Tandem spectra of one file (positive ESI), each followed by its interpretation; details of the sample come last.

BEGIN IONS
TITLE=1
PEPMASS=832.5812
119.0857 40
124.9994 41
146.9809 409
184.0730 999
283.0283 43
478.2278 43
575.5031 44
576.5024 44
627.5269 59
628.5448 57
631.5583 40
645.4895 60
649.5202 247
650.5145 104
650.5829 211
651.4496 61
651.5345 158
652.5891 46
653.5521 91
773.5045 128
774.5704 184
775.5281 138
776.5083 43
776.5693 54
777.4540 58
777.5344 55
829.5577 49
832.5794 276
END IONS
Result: C48H83NO8P+; most likely C48H82NO8P as [M+H]+. No structure assigned. Estimated probability 0.84. RT 712 s.
Fragment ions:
  124.9994 C2H6O4P+
  575.5031 C37H67O4+
  773.5045 C45H74O8P+
  775.5281 C45H76O8P+
  832.5794 C48H83NO8P+ precursor

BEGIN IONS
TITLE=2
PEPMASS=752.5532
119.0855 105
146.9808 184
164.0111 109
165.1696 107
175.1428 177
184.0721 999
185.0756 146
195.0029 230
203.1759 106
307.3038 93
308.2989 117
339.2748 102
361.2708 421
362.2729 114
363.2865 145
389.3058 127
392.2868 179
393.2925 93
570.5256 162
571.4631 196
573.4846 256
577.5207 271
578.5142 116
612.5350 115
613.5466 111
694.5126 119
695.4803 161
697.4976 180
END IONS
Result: Ion formula probably C41H80NNaO7P+. Another ion of the same compound would help confirm this. Estimated probability 0.60. RT 714 s.
Fragment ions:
  119.0855 C9H11+
  146.9808 C2H5NaO4P+
  195.0029 C3H9NaO6P+
  389.3058 C25H41O3+
  570.5256 C38H68NO2+

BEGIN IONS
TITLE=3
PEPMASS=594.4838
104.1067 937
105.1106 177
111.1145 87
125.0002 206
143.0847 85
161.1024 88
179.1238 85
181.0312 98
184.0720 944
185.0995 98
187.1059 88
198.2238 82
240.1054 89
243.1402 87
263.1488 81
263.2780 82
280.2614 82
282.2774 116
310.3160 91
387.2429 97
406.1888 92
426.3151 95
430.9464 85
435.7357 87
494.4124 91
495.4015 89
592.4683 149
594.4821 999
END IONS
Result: Likely the lipid LPC O-24:0 (C32H68NO6P, [M+H]+). Estimated probability 0.76. RT 719 s.
Fragment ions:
  104.1067 C5H14NO+
  125.0002 C2H6O4P+
  143.0847 C11H11+
  280.2614 C18H34NO+
  282.2774 C18H36NO+
  594.4821 C32H69NO6P+ precursor

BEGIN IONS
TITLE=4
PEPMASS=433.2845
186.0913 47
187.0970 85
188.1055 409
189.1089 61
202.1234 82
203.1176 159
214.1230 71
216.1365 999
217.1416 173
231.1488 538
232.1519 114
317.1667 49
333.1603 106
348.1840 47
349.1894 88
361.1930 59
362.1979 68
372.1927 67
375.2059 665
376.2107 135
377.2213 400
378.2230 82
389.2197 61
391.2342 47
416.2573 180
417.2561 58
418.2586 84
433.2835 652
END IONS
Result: [M+H]+ of C28H36N2O2; best candidate, uncertain: CCOc1ccc2c(c1)C(C)=CC(C)(C)N2c1cc(OCC)cc2c1NC(C)(C)C=C2C. This scan alone may not settle the call. Estimated probability 0.67. RT 720 s.
Candidates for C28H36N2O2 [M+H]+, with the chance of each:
  CCOc1ccc2c(c1)C(C)=CC(C)(C)N2c1cc(OCC)cc2c1NC(C)(C)C=C2C: 0.67
  none of these: 0.33
Fragment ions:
  186.0913 C12H12NO+
  188.1055 C12H14NO+
  202.1234 C13H16NO+
  203.1176 C12H15N2O+
  214.1230 C14H16NO+
  216.1365 C14H18NO+
  231.1488 C14H19N2O+
  333.1603 C21H21N2O2+
  349.1894 C22H25N2O2+
  375.2059 C24H27N2O2+
  377.2213 C24H29N2O2+
  389.2197 C25H29N2O2+
  391.2342 C25H31N2O2+
  416.2573 C28H34NO2+
  433.2835 C28H37N2O2+ precursor

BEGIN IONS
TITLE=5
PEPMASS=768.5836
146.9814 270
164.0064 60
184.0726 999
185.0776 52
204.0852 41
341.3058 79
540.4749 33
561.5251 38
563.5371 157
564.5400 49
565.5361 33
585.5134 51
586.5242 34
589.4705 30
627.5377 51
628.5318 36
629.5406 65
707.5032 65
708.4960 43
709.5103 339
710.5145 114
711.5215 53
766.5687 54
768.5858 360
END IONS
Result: Ion formula probably C44H83NO7P+. This scan alone may not settle the call. Estimated probability 0.85. RT 722 s.
Fragment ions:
  341.3058 C21H41O3+
  563.5371 C37H71O3+
  709.5103 C41H74O7P+
  768.5858 C44H83NO7P+ precursor

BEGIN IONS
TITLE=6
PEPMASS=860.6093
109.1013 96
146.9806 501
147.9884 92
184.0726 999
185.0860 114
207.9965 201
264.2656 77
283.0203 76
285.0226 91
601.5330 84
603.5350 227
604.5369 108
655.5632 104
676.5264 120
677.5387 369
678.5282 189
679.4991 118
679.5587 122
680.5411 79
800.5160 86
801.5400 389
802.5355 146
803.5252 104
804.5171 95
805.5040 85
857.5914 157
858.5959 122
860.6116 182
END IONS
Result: Ion formula probably C50H87NO8P+. Estimated probability 0.56. RT 724 s.
Fragment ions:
  109.1013 C8H13+
  603.5350 C39H71O4+
  655.5632 C43H75O4+
  801.5400 C47H78O8P+
  802.5355 C46H77NO8P+
  860.6116 C50H87NO8P+ precursor

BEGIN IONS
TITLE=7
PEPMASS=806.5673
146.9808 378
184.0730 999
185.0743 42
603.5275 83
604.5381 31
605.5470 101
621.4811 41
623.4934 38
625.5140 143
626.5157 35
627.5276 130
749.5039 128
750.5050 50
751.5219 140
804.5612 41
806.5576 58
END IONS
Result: Tentatively the lipid PC 38:6 (C46H80NO8P, [M+H]+). Estimated probability 0.61. RT 743 s.
Fragment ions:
  605.5470 C39H73O4+
  621.4811 C34H70O7P+
  751.5219 C43H76O8P+
  806.5576 C46H81NO8P+ precursor

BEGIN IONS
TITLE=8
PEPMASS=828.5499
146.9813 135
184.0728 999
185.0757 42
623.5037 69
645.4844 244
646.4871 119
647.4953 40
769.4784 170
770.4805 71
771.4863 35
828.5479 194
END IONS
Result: Ion formula probably C46H80NNaO8P+. Estimated probability 0.89. RT 787 s.
Fragment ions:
  146.9813 C2H5NaO4P+
  769.4784 C43H71NaO8P+
  828.5479 C46H80NNaO8P+ precursor

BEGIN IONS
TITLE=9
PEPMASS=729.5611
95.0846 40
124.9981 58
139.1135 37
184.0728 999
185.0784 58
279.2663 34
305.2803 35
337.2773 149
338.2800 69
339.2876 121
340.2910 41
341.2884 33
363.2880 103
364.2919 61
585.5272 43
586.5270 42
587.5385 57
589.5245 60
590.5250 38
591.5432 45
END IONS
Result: Ion formula probably C41H79NO7P+. The selected precursor is its M+1 isotope peak. Estimated probability 0.63. RT 829 s.

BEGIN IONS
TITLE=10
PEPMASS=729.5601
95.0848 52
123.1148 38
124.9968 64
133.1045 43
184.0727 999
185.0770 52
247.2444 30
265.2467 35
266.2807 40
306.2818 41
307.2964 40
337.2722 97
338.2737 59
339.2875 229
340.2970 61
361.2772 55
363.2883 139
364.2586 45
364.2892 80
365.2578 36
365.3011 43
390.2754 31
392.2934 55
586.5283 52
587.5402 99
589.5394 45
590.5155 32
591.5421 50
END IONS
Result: Tentatively the lipid PE O-36:3 (C41H78NO7P, [M+H]+). The selected precursor is its M+1 isotope peak. Estimated probability 0.69. RT 832 s.

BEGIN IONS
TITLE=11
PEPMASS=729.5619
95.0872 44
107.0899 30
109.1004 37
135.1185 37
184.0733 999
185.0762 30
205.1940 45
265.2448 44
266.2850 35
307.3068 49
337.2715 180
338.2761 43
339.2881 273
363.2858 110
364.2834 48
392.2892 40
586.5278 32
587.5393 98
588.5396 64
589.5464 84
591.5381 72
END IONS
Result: Composition C41H79NO7P+; not identified further. Likely class: Glycerophospholipids. The selected precursor is its M+1 isotope peak. Estimated probability 0.92. RT 833 s.

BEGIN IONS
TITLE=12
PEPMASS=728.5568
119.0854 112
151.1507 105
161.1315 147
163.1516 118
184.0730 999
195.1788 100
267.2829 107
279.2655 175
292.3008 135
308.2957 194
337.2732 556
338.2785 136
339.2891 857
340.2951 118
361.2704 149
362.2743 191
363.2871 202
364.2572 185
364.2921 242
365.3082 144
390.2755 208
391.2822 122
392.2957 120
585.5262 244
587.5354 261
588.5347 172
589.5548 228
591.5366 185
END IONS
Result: Ion formula probably C41H79NO7P+. Likely class: Glycerophospholipids. Estimated probability 0.76. RT 838 s.
Fragment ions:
  119.0854 C9H11+
  161.1315 C12H17+
  279.2655 C19H35O+
  292.3008 C20H38N+
  308.2957 C20H38NO+
  337.2732 C21H37O3+
  339.2891 C21H39O3+
  361.2704 C23H37O3+
  363.2871 C23H39O3+
  365.3082 C26H39N+•
  391.2822 C24H39O4+
  392.2957 C27H38NO+
  585.5262 C39H69O3+
  587.5354 C39H71O3+
  588.5347 C38H70NO3+
  589.5548 C39H73O3+
  591.5366 C38H71O4+

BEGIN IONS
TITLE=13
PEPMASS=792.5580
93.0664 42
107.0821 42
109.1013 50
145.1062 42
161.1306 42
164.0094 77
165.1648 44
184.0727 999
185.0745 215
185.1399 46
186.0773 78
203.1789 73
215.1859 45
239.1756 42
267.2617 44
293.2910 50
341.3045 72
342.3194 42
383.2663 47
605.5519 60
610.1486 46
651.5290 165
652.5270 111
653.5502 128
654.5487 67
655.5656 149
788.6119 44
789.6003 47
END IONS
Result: C45H79NO8P+; most likely C45H78NO8P as [M+H]+. No structure assigned. This scan alone may not settle the call. Estimated probability 0.80. RT 855 s.
Fragment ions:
  109.1013 C8H13+
  164.0094 C4H7NO4P+
  203.1789 C15H23+
  239.1756 C11H28O3P+
  341.3045 C21H41O3+
  653.5502 C43H73O4+
  655.5656 C43H75O4+

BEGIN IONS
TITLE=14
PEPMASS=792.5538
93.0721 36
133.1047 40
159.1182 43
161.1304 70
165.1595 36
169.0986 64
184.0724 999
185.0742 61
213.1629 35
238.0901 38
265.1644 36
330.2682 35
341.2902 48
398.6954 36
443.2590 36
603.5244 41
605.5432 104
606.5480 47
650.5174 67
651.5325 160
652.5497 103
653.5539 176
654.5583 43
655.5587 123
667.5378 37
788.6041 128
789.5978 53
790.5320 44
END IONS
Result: Ion formula probably C45H79NO8P+. Likely class: Glycerophospholipids. Estimated probability 0.89. RT 857 s.
Fragment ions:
  169.0986 C6H18O3P+
  651.5325 C43H71O4+

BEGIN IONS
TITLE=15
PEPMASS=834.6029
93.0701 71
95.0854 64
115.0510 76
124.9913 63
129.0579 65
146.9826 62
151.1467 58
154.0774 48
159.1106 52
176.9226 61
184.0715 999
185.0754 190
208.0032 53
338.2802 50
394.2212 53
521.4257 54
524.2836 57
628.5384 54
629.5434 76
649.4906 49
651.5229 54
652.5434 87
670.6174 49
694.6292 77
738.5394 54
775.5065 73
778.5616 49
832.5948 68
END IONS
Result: C48H85NO8P+; most likely C48H84NO8P as [M+H]+. No structure assigned. Likely class: Glycerophospholipids. This scan alone may not settle the call. Estimated probability 0.89. RT 858 s.
Fragment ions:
  93.0701 C7H9+
  95.0854 C7H11+
  151.1467 C11H19+
  338.2802 C17H41NO3P+
  628.5384 C37H75NO4P+
  649.4906 C39H70O5P+
  738.5394 C42H77NO7P+

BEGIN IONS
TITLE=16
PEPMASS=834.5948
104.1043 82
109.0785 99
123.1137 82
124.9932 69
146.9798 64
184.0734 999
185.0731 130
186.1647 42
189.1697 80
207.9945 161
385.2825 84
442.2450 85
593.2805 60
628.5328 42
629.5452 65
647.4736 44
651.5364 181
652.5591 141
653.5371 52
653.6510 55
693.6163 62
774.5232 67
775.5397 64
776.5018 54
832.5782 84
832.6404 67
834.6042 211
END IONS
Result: Likely the lipid PC 40:6 (C48H84NO8P, [M+H]+). Estimated probability 0.76. RT 860 s.
Fragment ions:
  629.5452 C41H73O4+
  693.6163 C47H81O3+
  834.6042 C48H85NO8P+ precursor

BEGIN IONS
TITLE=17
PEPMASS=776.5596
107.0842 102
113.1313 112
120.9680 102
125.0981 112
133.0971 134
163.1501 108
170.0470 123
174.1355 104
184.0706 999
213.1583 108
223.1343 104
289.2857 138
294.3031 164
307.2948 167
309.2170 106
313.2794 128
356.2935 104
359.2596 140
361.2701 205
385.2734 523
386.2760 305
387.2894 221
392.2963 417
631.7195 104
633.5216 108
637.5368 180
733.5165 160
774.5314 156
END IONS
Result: Ion formula probably C45H79NO7P+. This scan alone may not settle the call. RT 866 s.

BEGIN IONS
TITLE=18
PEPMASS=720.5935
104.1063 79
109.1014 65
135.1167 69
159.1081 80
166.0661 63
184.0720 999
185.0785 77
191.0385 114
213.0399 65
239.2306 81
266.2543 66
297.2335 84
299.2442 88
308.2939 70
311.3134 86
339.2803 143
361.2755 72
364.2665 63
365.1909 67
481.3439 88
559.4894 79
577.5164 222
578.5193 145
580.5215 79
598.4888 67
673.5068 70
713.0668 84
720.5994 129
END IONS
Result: Ion formula probably C40H83NO7P+. Likely class: Glycerophospholipids. This scan alone may not settle the call. Estimated probability 0.88. RT 876 s.
Fragment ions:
  104.1063 C5H14NO+
  109.1014 C8H13+
  135.1167 C10H15+
  308.2939 C20H38NO+
  577.5164 C37H69O4+

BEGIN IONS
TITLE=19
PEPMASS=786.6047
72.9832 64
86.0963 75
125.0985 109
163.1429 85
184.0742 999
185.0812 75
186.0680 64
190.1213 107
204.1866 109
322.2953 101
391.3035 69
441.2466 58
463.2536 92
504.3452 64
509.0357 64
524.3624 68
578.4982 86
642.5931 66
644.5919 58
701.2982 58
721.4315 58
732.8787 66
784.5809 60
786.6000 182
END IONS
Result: Ion formula probably C44H85NO8P+. Likely class: Glycerophospholipids. This scan alone may not settle the call. Estimated probability 0.75. RT 953 s.
Fragment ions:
  86.0963 C5H12N+
  185.0812 C9H13O4+
  190.1213 C12H16NO+
  504.3452 C26H51NO6P+
  642.5931 C39H81NO3P+
  786.6000 C44H85NO8P+ precursor

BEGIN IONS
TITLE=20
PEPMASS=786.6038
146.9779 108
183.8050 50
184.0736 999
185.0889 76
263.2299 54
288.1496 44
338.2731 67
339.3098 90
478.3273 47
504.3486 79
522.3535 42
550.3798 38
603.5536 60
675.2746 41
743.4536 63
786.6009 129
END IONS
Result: Ion formula probably C44H85NO8P+. This scan alone may not settle the call. Estimated probability 0.54. RT 954 s.
Fragment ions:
  478.3273 C24H49NO6P+
  522.3535 C26H53NO7P+
  786.6009 C44H85NO8P+ precursor

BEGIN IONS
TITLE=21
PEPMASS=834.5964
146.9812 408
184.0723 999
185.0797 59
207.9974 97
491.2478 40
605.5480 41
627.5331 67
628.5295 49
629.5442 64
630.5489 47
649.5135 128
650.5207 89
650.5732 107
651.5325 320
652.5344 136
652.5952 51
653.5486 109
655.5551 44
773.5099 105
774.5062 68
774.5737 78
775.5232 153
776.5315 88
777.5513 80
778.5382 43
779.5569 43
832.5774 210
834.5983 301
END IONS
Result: Likely the lipid PC 40:6 (C48H84NO8P, [M+H]+). This scan alone may not settle the call. Estimated probability 0.74. RT 979 s.
Fragment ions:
  185.0797 C9H13O4+
  605.5480 C39H73O4+
  627.5331 C41H71O4+
  628.5295 C40H70NO4+
  774.5737 C46H81NO6P+
  775.5232 C45H76O8P+
  778.5382 C44H77NO8P+
  779.5569 C45H80O8P+
  834.5983 C48H85NO8P+ precursor

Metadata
Sample origin: Mus musculus
MS platform: maXis
Preparation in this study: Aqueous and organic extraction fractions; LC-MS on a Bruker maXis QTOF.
Extract: aqueous
Data set: Mouse dataset
Repository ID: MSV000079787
